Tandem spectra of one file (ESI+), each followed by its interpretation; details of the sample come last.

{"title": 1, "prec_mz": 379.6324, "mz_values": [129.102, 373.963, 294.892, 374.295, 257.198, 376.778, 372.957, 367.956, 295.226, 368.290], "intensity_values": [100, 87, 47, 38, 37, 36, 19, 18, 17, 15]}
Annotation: No annotation. RT = 6.8 min

{"title": 2, "prec_mz": 304.1508, "mz_values": [129.069, 157.064, 304.154, 129.101, 133.064, 175.076, 192.102, 135.043, 257.119, 95.085], "intensity_values": [100, 31, 28, 26, 23, 20, 11, 9, 9, 9], "assignment": ["C10H9+", "C11H9O+", "C17H22NO4+ (precursor)", "", "C9H9O+", "C11H11O2+", "C11H14NO2+", "C8H7O2+", "C16H17O3+ (loss of CH5NO)", "C7H11+"]}
Annotation: Tentative composition C17H22NO4+. Another ion of the same compound would help confirm this. Estimated probability 0.51. RT = 7.2 min

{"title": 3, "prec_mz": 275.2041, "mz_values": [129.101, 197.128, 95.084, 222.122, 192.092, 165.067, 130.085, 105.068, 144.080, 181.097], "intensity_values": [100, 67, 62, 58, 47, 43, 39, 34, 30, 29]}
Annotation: Formula candidates: C12H27N4O3+ 0.34. RT = 7.6 min

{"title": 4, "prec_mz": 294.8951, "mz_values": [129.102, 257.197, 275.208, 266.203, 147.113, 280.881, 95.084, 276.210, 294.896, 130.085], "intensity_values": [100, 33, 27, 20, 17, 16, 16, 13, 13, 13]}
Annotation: Unassigned. RT = 6.5 min

{"title": 5, "prec_mz": 506.3556, "mz_values": [147.112, 506.359, 130.086, 332.259, 129.101, 260.197, 333.262, 148.115, 360.254, 314.248], "intensity_values": [100, 95, 53, 30, 25, 7, 7, 6, 5, 3], "assignment": ["C6H15N2O2+", "C28H48N3O5+ (precursor)", "C6H12NO2+", "C21H34NO2+", "", "", "", "", "", ""]}
Annotation: C28H48N3O5+; most likely C28H47N3O5 as [M+H]+. No structure assigned. Estimated probability 0.80. RT = 8.0 min

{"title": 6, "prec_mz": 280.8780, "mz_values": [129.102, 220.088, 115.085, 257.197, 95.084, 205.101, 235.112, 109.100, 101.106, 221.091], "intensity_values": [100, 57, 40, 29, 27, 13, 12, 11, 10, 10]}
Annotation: Unknown. RT = 6.7 min

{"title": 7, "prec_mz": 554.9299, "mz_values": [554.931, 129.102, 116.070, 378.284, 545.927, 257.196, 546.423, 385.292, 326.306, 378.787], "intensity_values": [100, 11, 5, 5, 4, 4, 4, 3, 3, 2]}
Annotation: By mass alone: 116.070 C5H10NO2+. RT = 6.4 min

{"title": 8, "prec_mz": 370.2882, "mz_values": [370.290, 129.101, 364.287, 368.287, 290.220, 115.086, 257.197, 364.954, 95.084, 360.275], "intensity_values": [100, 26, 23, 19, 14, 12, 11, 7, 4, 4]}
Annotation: By mass alone: 115.086 C5H11N2O+. RT = 6.3 min

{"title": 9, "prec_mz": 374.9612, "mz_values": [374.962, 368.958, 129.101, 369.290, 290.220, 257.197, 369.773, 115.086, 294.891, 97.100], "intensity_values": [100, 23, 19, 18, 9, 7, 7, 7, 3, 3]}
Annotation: By mass alone: 115.086 C5H11N2O+, 97.100 C7H13+. RT = 6.8 min

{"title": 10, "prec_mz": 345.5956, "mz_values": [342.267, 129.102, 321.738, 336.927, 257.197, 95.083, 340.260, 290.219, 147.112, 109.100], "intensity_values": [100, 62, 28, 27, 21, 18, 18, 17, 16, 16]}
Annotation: No confident match or formula. RT = 6.4 min

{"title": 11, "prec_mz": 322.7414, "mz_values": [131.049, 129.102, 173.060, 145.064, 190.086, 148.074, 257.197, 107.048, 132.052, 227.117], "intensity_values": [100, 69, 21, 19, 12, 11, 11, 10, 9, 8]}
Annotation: No confident match or formula. RT = 6.6 min

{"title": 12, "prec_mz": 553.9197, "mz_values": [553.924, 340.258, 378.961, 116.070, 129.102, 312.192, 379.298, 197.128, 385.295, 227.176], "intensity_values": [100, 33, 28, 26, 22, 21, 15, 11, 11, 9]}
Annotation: By mass alone: 116.070 C5H10NO2+. RT = 6.2 min

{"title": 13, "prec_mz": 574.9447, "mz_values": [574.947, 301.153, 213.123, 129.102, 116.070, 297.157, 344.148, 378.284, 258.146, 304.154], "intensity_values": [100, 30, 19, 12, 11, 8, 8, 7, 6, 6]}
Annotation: By mass alone: 116.070 C5H10NO2+. RT = 7.1 min

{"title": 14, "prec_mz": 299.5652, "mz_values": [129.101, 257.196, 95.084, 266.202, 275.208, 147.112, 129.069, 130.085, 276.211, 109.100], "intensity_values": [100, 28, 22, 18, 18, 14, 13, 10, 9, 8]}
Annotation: Unknown. RT = 6.9 min

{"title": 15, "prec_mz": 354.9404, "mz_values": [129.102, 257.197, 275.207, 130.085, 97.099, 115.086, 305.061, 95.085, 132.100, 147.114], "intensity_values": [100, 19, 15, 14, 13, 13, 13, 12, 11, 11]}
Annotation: By mass alone: 115.086 C5H11N2O+, 97.099 C7H13+. RT = 6.8 min

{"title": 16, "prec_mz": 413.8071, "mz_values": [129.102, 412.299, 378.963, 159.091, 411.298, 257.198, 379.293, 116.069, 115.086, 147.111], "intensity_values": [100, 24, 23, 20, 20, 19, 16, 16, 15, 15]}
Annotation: By mass alone: 116.069 C5H10NO2+, 115.086 C5H11N2O+. RT = 6.7 min

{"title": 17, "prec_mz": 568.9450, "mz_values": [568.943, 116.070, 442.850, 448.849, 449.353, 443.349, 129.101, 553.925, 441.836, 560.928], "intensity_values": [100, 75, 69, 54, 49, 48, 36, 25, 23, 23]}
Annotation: By mass alone: 116.070 C5H10NO2+. RT = 6.9 min

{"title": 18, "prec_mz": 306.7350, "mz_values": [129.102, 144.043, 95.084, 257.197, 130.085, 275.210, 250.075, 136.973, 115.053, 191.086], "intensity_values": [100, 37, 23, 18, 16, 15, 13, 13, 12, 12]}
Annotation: No confident match or formula. RT = 7.6 min

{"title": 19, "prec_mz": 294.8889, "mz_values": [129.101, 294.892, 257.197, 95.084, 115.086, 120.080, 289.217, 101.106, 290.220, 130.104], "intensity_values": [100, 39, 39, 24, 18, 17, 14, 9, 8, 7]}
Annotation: Unassigned. RT = 6.3 min

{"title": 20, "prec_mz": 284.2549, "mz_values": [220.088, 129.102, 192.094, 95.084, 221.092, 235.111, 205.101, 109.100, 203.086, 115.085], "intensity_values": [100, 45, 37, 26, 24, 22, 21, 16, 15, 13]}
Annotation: Unknown. RT = 7.4 min

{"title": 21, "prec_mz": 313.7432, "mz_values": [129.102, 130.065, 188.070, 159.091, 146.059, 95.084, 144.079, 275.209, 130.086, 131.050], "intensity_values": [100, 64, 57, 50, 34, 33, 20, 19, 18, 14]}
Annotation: Unknown. RT = 7.7 min

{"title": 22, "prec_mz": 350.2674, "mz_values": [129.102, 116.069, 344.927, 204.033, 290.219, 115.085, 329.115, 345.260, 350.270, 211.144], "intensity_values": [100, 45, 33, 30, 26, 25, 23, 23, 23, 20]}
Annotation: Ion formula C21H36NO3+; adduct and structure open. A better scan would help confirm this. Some main peaks are unassigned, so the spectrum may be mixed. RT = 6.3 min

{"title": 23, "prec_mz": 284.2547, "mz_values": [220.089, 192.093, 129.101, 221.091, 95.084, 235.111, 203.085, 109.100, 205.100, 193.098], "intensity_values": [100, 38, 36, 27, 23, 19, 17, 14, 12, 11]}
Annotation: No confident match or formula. RT = 7.6 min

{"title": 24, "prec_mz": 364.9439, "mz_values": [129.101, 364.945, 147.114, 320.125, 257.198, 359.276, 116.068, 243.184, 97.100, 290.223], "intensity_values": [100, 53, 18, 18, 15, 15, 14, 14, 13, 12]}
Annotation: By mass alone: 116.068 C5H10NO2+, 97.100 C7H13+. RT = 7.2 min

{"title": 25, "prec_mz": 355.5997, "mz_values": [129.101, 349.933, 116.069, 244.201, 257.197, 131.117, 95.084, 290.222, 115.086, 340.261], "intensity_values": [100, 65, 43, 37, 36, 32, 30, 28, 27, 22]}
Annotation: By mass alone: 116.069 C5H10NO2+, 115.086 C5H11N2O+. RT = 6.4 min

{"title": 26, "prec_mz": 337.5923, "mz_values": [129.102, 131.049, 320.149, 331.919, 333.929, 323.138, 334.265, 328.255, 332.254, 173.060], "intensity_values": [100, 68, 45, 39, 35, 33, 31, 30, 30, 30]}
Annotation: No confident match or formula. RT = 6.4 min

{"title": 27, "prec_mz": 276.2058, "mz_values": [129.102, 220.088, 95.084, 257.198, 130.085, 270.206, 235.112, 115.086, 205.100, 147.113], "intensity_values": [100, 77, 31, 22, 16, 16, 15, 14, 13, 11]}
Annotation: By mass alone: 115.086 C5H11N2O+. RT = 6.7 min

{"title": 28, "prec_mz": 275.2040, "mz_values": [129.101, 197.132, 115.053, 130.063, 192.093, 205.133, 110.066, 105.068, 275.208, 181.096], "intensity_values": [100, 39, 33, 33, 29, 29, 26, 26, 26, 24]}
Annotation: Unassigned. RT = 8.0 min

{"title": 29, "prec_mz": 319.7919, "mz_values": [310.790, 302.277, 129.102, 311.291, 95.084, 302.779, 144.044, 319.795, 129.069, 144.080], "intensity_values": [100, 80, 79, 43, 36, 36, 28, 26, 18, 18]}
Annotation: No annotation. RT = 7.4 min

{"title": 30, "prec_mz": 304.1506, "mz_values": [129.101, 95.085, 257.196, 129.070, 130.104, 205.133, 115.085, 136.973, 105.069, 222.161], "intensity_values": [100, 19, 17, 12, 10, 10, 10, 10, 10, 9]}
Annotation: Tentative composition C17H22NO4+. A better scan would help confirm this. Some main peaks are unassigned, so the spectrum may be mixed. RT = 7.0 min

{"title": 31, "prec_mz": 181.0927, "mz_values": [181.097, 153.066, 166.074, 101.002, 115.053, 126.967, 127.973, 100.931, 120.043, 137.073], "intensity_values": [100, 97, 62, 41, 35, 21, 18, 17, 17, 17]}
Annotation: No confident match or formula. RT = 7.9 min

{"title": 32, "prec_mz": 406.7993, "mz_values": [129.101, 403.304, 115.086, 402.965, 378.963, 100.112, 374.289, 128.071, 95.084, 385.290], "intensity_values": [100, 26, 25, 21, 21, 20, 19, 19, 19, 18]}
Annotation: By mass alone: 115.086 C5H11N2O+, 100.112 C6H14N+. RT = 6.5 min

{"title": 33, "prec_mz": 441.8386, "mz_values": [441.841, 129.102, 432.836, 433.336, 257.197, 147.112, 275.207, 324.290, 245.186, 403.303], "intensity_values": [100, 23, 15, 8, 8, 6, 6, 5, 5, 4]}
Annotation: No confident match or formula. RT = 6.5 min

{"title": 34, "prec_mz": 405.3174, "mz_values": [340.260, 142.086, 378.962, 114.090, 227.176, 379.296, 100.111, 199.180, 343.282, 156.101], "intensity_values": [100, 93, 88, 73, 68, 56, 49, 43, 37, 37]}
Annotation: By mass alone: 100.111 C6H14N+. RT = 6.3 min

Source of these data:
Sample origin: Photorhabdus or Xenorhabdus
Mass spectrometer: impact
Study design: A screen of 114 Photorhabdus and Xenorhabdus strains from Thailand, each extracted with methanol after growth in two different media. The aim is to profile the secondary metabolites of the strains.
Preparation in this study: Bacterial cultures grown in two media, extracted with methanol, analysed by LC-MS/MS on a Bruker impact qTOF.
Extract: methanol
Method: Bruker impact qTOF LC-MS/MS
Material: bacterial culture extract
Data set: PhotoXeno Thai screen
Accession: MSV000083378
